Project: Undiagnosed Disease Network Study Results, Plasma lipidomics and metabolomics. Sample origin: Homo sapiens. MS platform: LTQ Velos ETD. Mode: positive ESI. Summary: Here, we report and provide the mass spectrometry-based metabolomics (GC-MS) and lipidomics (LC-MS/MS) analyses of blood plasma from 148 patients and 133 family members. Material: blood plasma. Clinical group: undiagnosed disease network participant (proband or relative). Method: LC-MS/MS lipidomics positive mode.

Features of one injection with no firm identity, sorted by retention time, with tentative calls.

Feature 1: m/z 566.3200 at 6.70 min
strong (>30%): 104.107 [C5H14NO+] 507.248 [C25H41NaO7P+ loss of C3H9N]
medium (5-30%): 566.322 [C28H50NNaO7P+ precursor]
weak (<5%): 146.982 [C2H5NaO4P+]
Identity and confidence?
Likely the lipid LPC 20:4 (C28H50NO7P, [M+Na]+).

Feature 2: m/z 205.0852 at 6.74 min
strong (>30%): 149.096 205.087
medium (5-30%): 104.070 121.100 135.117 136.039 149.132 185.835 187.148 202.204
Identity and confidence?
Best ion formula, uncertain: C12H13O3+.

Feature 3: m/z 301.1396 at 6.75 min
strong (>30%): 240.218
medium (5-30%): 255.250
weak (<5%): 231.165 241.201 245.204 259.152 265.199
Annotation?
Best ion formula, uncertain: C16H22NaO4+. A better scan would help confirm this.

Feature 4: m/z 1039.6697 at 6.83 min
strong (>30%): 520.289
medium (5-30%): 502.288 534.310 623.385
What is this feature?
Best ion formula, uncertain: C52H101N2O14P2+. A better scan would help confirm this. Some main peaks are unassigned, so the spectrum may be mixed.

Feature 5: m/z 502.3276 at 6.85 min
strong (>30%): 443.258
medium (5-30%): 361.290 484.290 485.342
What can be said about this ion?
Best ion formula, uncertain: C26H49NO6P+. A better scan would help confirm this.

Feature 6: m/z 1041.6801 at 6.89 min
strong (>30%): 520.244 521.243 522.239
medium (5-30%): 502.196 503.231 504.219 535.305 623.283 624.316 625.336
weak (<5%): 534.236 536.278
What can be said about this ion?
Best ion formula, uncertain: C52H101N2O14P2+. What was isolated is the M+2 isotope of that ion.

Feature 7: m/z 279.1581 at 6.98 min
strong (>30%): 149.023 [C8H5O3+]
weak (<5%): 95.085 [C7H11+] 109.100
Best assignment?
Tentatively Dibutyl phthalate, CCCCOC(=O)c1ccccc1C(=O)OCCCC or a related isomer (C16H22O4, [M+H]+). Class: Benzene and substituted derivatives.
Possible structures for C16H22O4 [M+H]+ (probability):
  Dibutyl phthalate, CCCCOC(=O)c1ccccc1C(=O)OCCCC, p=52%
  Diisobutyl phthalate, CC(C)COC(=O)c1ccccc1C(=O)OCC(C)C, p=7%
  MEHP, CCCCC(CC)COC(=O)c1ccccc1C(=O)O, p=5%
  none of these, p=36%

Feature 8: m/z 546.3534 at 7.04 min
strong (>30%): 184.000 [C3H7NO6P+] 528.287
medium (5-30%): 529.295
weak (<5%): 527.377
What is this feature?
Best ion formula, uncertain: C28H53NO7P+. A better scan would help confirm this.

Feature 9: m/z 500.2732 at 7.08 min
strong (>30%): 457.232 [C21H39NaO7P+ loss of C2H5N]
medium (5-30%): 337.274 [C21H37O3+] 439.221 [C21H37NaO6P+ loss of C2H7NO]
weak (<5%): 457.162
Annotation?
A weak lead: LPE 18:2, C23H44NO7P, [M+Na]+.

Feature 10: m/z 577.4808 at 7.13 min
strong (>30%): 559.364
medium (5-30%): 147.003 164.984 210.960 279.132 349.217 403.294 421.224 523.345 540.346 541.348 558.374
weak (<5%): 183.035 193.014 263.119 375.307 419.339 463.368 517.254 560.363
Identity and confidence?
Best ion formula, uncertain: C36H65O5+. A better scan would help confirm this. Some main peaks are unassigned, so the spectrum may be mixed.

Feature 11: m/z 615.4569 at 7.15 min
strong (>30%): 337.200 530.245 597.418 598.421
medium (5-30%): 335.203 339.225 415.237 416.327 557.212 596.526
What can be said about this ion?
Best ion formula, uncertain: C36H64NaO6+. A better scan would help confirm this.

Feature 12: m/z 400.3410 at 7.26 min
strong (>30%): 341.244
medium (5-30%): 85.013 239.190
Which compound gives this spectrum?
Best ion formula, uncertain: C23H46NO4+. A better scan would help confirm this. Some main peaks are unassigned, so the spectrum may be mixed.

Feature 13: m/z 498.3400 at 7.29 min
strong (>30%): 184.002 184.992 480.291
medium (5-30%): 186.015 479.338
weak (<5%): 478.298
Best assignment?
Best ion formula, uncertain: C27H48NO7+. A better scan would help confirm this. Some main peaks are unassigned, so the spectrum may be mixed.

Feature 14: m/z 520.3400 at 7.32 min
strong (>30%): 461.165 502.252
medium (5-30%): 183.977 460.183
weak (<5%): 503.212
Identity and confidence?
Composition C26H51NO7P+; not identified further. A better scan would help confirm this. Some main peaks are unassigned, so the spectrum may be mixed.

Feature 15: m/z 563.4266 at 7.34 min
strong (>30%): 339.250 [C18H36NaO4+] 563.428 [C32H60NaO6+ precursor]
medium (5-30%): 247.167 [C14H24NaO2+] 283.188 [C14H28NaO4+]
What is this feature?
Best ion formula, uncertain: C32H60NaO6+.

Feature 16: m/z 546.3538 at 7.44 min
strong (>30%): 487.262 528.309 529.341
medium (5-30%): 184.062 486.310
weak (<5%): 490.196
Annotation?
Best ion formula, uncertain: C28H53NO7P+. A better scan would help confirm this. Some main peaks are unassigned, so the spectrum may be mixed.
